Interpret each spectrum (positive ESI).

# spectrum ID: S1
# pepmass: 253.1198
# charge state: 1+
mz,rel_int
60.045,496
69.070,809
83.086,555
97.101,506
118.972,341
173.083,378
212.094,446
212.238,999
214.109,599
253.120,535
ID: Low-mass fragments fit 173.083 C9H9N4+, 97.101 C7H13+, 83.086 C6H11+, 69.070 C5H9+, 60.045 C2H6NO+. Retention 9.5 min.

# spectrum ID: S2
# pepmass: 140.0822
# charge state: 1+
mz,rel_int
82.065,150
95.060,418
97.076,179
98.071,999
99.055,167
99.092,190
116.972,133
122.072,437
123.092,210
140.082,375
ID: Likely formula C6H9N3O ([M+H]+, ion C6H10N3O+). Retention 9.5 min.
Peak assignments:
140.082 = C6H10N3O+ (precursor)
122.072 = C6H8N3+
99.055 = C4H7N2O+
98.071 = C4H8N3+
97.076 = C5H9N2+
95.060 = C5H7N2+
82.065 = C5H8N+

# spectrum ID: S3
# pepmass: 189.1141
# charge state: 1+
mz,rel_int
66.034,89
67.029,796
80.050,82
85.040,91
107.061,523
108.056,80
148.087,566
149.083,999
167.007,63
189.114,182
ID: Ion formula probably C10H13N4+. Retention 9.6 min.
Peak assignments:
189.114 = C10H13N4+ (precursor)
149.083 = C7H9N4+
148.087 = C8H10N3+
108.056 = C5H6N3+
107.061 = C6H7N2+
80.050 = C5H6N+
67.029 = C3H3N2+
66.034 = C4H4N+

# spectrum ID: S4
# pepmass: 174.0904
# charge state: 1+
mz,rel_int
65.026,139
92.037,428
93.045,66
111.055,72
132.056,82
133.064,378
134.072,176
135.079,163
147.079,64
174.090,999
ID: Losses from the precursor: HCN to 147.079. Low-mass fragments fit 134.072 C7H8N3+, 132.056 C7H6N3+. Retention 9.6 min.

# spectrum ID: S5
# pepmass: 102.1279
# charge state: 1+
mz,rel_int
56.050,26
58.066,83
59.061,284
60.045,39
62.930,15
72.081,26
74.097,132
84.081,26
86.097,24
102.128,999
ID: Likely formula C6H15N ([M+H]+, ion C6H16N+). Retention 9.6 min.

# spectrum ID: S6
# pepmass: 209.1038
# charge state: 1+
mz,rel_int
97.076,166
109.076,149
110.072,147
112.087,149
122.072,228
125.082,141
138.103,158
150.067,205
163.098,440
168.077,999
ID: Ion formula probably C9H13N4O2+. A better scan would help confirm this. Retention 9.6 min.
Peak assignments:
168.077 = C7H10N3O2+
163.098 = C8H11N4+
150.067 = C7H8N3O+
138.103 = C7H12N3+
125.082 = C5H9N4+
122.072 = C6H8N3+
112.087 = C5H10N3+
110.072 = C5H8N3+
109.076 = C6H9N2+
97.076 = C5H9N2+

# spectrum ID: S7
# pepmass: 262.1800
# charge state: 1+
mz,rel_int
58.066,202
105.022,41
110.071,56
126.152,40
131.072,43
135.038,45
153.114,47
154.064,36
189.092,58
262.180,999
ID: Composition C16H24NO2+; not identified further. A better scan would help confirm this. Retention 9.6 min.

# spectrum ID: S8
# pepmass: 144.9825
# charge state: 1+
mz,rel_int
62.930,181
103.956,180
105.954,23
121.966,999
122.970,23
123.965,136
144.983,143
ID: Reads as inorganic or metal-containing ion. Retention 9.6 min.

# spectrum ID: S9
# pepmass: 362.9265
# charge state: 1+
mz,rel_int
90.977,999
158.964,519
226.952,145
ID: Likely salt cluster ion: C5H5O10Na6+. Retention 9.6 min.

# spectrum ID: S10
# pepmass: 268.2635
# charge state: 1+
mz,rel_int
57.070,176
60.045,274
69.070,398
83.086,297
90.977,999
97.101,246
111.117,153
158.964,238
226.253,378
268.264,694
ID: Ion formula probably C17H34NO+. Retention 9.6 min.
Peak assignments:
268.264 = C17H34NO+ (precursor)
226.253 = C15H32N+
111.117 = C8H15+
97.101 = C7H13+
83.086 = C6H11+
69.070 = C5H9+
60.045 = C2H6NO+
57.070 = C4H9+
Ranked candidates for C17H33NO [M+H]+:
N-[(E)-pentadec-2-enyl]acetamide, CCCCCCCCCCCCC=CCNC(C)=O: 0.20
something else: 0.80

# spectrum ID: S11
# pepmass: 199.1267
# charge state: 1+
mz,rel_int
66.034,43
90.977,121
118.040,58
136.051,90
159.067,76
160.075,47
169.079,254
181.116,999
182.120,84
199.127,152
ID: Losses from the precursor: H2O to 181.116. Retention 9.6 min.

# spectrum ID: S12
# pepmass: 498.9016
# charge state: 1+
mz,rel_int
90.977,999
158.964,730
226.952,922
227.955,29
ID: Likely salt cluster ion: C7H3O10F6Na6+. Retention 9.6 min.

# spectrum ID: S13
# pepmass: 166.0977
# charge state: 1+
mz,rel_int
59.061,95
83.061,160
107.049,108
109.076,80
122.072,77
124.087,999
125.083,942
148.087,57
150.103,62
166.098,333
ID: Likely formula C8H11N3O ([M+H]+, ion C8H12N3O+). Retention 9.6 min.
Peak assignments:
166.098 = C8H12N3O+ (precursor)
148.087 = C8H10N3+
124.087 = C6H10N3+
122.072 = C6H8N3+
109.076 = C6H9N2+
107.049 = C7H7O+
83.061 = C4H7N2+
59.061 = C2H7N2+
Ranked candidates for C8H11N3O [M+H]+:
N-(2,5-dimethylpyrimidin-4-yl)acetamide, CC(=O)Nc1nc(C)ncc1C (in silico): 0.09
CC(=O)Nc1cnc(C)nc1C (in silico): 0.04
CC(=O)Nc1nc(C)cnc1C (in silico): 0.04
something else: 0.83

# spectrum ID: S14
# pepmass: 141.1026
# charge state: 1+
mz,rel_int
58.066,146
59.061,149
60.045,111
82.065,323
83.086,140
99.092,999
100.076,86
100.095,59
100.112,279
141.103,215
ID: Likely formula C7H12N2O ([M+H]+, ion C7H13N2O+). Retention 9.6 min.
Peak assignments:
141.103 = C7H13N2O+ (precursor)
100.076 = C5H10NO+
99.092 = C5H11N2+
83.086 = C6H11+
82.065 = C5H8N+
60.045 = C2H6NO+
59.061 = C2H7N2+
58.066 = C3H8N+

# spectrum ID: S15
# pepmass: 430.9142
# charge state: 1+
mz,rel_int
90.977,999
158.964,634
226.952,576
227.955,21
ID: Likely salt cluster ion: C6H6O12Na7+. Retention 9.6 min.

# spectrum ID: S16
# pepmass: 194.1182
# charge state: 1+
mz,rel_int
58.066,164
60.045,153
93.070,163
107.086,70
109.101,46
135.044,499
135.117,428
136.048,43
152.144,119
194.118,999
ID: Ion formula probably C11H16NO2+. Retention 9.6 min.
Peak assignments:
194.118 = C11H16NO2+ (precursor)
135.117 = C10H15+
135.044 = C8H7O2+
109.101 = C8H13+
107.086 = C8H11+
93.070 = C7H9+
60.045 = C2H6NO+
58.066 = C3H8N+
Ranked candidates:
(3-carboxyphenyl)methyl-trimethylazanium, C[N+](C)(C)Cc1cccc(C(=O)O)c1 as [M]+: 0.30
(4-carboxyphenyl)methyl-trimethylazanium, C[N+](C)(C)Cc1ccc(C(=O)O)cc1 as [M]+: 0.17
1,3-Benzodioxolylbutanamine, CCC(N)Cc1ccc2c(c1)OCO2 as [M+H]+: 0.07
something else: 0.46

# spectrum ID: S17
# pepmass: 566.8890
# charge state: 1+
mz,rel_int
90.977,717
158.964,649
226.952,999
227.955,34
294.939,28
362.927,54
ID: Reads as inorganic or metal-containing ion. Retention 9.6 min.

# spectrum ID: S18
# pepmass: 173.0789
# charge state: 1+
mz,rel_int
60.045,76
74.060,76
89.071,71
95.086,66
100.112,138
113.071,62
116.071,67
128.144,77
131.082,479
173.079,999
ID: Ion formula probably C6H14NaO4+. The call may need more than this one scan. Retention 9.7 min.

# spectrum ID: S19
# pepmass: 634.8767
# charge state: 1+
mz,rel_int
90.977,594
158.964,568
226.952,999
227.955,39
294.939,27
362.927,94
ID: Reads as inorganic or metal-containing ion. Retention 9.7 min.

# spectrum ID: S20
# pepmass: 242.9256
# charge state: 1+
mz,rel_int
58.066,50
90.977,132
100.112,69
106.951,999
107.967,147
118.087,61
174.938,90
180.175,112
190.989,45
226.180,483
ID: Likely salt cluster ion: C3HO4F3Na2K+. Retention 9.7 min.

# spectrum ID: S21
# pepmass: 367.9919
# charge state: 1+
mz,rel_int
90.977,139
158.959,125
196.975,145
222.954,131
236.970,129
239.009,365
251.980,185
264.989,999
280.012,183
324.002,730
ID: Reads as metal adduct ion. Retention 9.7 min.

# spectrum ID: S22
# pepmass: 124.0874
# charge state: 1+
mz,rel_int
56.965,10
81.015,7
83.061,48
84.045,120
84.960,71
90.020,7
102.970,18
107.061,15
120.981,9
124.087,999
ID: Composition C6H10N3+; not identified further. Possibly formed in the source. Retention 9.7 min.

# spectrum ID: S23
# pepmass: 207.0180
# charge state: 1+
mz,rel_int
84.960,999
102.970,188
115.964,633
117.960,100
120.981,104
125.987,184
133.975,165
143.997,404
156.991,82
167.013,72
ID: Reads as inorganic or metal-containing ion. Retention 9.7 min.

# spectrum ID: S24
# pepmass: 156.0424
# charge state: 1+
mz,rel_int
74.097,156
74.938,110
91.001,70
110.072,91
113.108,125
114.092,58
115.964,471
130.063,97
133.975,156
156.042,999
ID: Reads as inorganic or metal-containing ion. A better scan would help confirm this. Retention 9.7 min.

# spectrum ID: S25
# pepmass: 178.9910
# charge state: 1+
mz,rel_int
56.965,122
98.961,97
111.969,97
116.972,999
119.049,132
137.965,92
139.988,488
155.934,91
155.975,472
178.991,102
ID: Reads as inorganic or metal-containing ion. Retention 9.7 min.

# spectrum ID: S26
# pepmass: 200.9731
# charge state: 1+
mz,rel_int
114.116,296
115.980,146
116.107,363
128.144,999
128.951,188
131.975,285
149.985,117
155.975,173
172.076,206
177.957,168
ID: Reads as inorganic or metal-containing ion. Retention 9.7 min.

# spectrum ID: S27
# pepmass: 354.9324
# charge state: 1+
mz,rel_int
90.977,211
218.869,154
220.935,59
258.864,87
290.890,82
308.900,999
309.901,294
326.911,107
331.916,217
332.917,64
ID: Reads as inorganic or metal-containing ion. Retention 9.7 min.

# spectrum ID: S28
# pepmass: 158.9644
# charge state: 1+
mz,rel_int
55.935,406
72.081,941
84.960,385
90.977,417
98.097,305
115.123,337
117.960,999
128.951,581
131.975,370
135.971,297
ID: Reads as inorganic or metal-containing ion. Retention 9.7 min.

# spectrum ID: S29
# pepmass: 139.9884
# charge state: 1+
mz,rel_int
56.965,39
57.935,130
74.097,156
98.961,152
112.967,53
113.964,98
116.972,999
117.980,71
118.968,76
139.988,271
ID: Reads as inorganic or metal-containing ion. Retention 9.7 min.

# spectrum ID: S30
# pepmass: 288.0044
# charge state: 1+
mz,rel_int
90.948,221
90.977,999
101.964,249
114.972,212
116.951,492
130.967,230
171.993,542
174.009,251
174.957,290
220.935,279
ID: Reads as inorganic or metal-containing ion. Retention 9.7 min.

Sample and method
Organism: Rattus norvegicus
MS platform: Q Exactive
Sex: male
Project: Nicotine Feeding Response Metabolomics
